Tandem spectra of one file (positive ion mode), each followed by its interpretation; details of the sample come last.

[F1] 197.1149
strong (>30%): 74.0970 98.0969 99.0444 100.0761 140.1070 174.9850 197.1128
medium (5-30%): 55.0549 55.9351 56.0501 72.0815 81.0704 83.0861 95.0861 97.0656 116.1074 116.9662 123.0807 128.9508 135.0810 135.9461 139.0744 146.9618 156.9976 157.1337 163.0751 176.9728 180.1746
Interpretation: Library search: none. Formula: undetermined. Fragments with one fitting formula: 140.1070 C8H14NO+, 123.0807 C8H11O+, 116.1074 C6H14NO+, 83.0861 C6H11+, 74.0970 C4H12N+. RT 66 s.

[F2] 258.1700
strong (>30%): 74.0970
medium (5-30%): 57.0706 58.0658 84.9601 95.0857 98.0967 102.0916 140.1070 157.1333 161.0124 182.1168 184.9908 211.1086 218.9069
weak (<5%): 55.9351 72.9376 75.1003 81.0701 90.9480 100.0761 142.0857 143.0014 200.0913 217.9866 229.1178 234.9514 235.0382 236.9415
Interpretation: Ion C13H24NO4+, likely [M+H]+ of C13H23NO4; structure open. RT 67 s.
Annotated peaks: 57.0706 C4H9+ | 58.0658 C3H8N+ | 74.0970 C4H12N+ loss of C9H12O4 | 81.0701 C6H9+ loss of C7H15NO4 | 95.0857 C7H11+ loss of C6H13NO4 | 98.0967 C6H12N+ loss of C7H12O4 | 102.0916 C5H12NO+ loss of C8H12O3 | 140.1070 C8H14NO+ loss of C5H10O3

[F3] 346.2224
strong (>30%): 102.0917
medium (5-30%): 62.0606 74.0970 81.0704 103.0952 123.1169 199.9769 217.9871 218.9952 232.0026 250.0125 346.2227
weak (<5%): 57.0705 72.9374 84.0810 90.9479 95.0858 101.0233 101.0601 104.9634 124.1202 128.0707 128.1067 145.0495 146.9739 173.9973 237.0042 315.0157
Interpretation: Tentative composition C17H32NO6+. RT 67 s.
Annotated peaks: 62.0606 C2H8NO+ | 74.0970 C4H12N+ | 81.0704 C6H9+ | 84.0810 C5H10N+ | 102.0917 C5H12NO+ | 123.1169 C9H15+ | 346.2227 C17H32NO6+ (precursor)

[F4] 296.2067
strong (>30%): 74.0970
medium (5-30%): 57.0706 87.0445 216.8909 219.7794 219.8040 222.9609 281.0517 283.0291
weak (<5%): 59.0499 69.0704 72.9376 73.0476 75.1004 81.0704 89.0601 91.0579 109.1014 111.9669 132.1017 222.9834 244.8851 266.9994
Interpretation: Tentative composition C13H30NO6+. RT 68 s.
Annotated peaks: 57.0706 C4H9+ | 74.0970 C4H12N+ | 81.0704 C6H9+ | 87.0445 C4H7O2+ | 89.0601 C4H9O2+

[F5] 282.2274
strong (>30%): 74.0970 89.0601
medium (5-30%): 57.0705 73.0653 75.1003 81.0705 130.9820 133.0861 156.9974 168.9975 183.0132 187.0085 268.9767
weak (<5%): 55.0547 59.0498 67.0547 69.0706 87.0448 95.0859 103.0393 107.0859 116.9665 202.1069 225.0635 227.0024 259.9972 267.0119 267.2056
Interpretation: Tentative composition C13H32NO5+. This ion alone may not settle the call. RT 69 s.
Annotated peaks: 57.0705 C4H9+ | 59.0498 C3H7O+ | 69.0706 C5H9+ | 73.0653 C4H9O+ | 74.0970 C4H12N+ | 81.0705 C6H9+ | 87.0448 C4H7O2+ loss of C9H25NO3 | 89.0601 C4H9O2+ loss of C9H23NO3 | 133.0861 C6H13O3+ loss of C7H19NO2

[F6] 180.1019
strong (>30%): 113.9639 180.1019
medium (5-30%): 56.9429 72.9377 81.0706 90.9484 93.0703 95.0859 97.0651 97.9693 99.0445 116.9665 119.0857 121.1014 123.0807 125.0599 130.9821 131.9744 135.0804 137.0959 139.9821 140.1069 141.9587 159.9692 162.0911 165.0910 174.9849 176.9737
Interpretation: Tentative composition C10H14NO2+. This spectrum alone may not be enough to confirm it. Some main peaks are unassigned, so the spectrum may be mixed. RT 71 s.

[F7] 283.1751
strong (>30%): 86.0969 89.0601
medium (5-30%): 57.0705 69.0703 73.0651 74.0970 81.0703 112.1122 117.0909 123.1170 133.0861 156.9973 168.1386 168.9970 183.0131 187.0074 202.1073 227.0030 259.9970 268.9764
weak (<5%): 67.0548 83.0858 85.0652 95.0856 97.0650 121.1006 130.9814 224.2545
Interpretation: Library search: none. Formula: undetermined. Fragments with one fitting formula: 168.1386 C10H18NO+, 133.0861 C6H13O3+, 117.0909 C6H13O2+, 112.1122 C7H14N+, 89.0601 C4H9O2+, 86.0969 C5H12N+, 81.0703 C6H9+, 74.0970 C4H12N+, 73.0651 C4H9O+, 69.0703 C5H9+, 57.0705 C4H9+. Possible markers: 133.0861 (polyethylene glycol unit), 89.0601 (polyethylene glycol unit), 86.0969 (leucine or isoleucine immonium). RT 72 s.

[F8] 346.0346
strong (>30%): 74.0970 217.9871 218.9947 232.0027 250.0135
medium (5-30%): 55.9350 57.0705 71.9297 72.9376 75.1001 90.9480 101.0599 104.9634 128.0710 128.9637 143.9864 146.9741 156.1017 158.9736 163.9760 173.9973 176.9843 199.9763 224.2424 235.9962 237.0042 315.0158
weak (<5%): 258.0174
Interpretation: Reads as iron adduct ion (FeC9H21NO7Cl+). RT 73 s.

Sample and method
Source given for the study: environmental samples
MS platform: Q Exactive HF
Preparation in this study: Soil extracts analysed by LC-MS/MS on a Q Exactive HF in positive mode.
Material: forest soil
Setting: forest
Method: positive mode LC-MS/MS, Q Exactive HF
Study: Tuebingen Forest Soil Meta-Metabolome
Repository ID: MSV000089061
